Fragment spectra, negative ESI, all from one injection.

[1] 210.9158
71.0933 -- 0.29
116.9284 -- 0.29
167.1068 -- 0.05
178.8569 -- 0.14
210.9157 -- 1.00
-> Reads as inorganic or metal-containing ion. This scan alone may not settle the call. Retention time: 7.3 min. Collision energy 21.5.

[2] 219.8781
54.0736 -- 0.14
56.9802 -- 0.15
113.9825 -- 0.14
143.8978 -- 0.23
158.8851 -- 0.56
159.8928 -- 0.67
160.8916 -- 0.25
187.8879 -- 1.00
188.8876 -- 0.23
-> Reads as inorganic or metal-containing ion. Retention time: 7.3 min. Collision energy 21.5.

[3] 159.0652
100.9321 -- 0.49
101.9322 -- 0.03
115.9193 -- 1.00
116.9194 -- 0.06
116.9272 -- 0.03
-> Reads as inorganic or metal-containing ion. The spectrum may be mixed. Retention time: 7.3 min. Collision energy 21.5.

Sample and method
Source: Solanum lycopersicum
Mass spectrometer: Thermo Q Exactive Plus Orbitrap
Study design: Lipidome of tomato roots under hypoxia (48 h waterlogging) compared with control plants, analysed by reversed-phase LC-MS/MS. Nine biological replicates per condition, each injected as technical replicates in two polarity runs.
Run details: method: C30 reversed phase, negative mode; material: roots; treatment: hypoxia (48 h waterlogging); strain: Moneymaker; extract: isopropanol/chloroform/methanol lipid extraction
Project: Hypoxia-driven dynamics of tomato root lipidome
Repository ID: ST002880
